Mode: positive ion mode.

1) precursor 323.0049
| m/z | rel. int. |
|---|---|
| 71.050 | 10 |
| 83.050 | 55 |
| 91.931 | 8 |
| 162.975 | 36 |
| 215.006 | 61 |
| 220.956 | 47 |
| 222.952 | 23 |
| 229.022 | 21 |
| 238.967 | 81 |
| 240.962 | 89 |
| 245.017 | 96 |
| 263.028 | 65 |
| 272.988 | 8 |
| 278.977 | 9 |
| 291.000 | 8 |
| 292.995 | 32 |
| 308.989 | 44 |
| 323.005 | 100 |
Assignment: Losses from the precursor: CH2O to 292.995. Ranked ion formulas (unconfirmed): C16H10Cl2FO2+ 0.30. Retention time: 1.5 min.

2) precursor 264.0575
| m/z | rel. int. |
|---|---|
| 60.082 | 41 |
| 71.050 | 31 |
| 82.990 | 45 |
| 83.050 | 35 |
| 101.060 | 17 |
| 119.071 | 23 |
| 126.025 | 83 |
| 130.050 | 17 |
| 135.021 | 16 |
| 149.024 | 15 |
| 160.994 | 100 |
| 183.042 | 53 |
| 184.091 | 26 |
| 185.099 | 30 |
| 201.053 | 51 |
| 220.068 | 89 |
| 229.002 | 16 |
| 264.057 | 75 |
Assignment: Losses from the precursor: CO2 to 220.068. By mass alone: 130.050 C5H8NO3+, 60.082 C3H10N+. Retention time: 1.6 min.

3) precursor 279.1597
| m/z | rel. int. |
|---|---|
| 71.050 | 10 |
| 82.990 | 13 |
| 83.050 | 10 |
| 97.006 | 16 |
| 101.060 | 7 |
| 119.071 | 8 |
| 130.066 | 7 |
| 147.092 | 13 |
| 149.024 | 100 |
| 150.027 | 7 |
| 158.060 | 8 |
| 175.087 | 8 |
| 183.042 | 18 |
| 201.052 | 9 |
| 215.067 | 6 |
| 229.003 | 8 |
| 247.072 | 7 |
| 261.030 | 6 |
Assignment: C16H23O4+; most likely C16H22O4 as [M+H]+. No structure assigned. Retention time: 1.6 min.
Fragment ions: 71.050 C4H7O+ | 83.050 C5H7O+ (loss of C11H16O3) | 101.060 C5H9O2+ (loss of C11H14O2) | 119.071 C5H11O3+ (loss of C11H12O) | 149.024 C8H5O3+ (loss of C8H18O)
Structure candidates for C16H22O4 [M+H]+, most likely first: Octyl hydrogen phthalate, CCCCCCCCOC(=O)c1ccccc1C(=O)O: 0.08 | Diisobutyl phthalate, CC(C)COC(=O)c1ccccc1C(=O)OCC(C)C: 0.06 | Dibutyl phthalate, CCCCOC(=O)c1ccccc1C(=O)OCCCC: 0.04 | other: 0.82

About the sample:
Sample origin: Homo sapiens
Mass spectrometer: Q-Exactive
Preparation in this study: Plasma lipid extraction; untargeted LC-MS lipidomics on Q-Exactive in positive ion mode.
Sample metadata: material: plasma; clinical group: early-stage lung cancer; method: positive mode LC-MS, Q-Exactive
Title: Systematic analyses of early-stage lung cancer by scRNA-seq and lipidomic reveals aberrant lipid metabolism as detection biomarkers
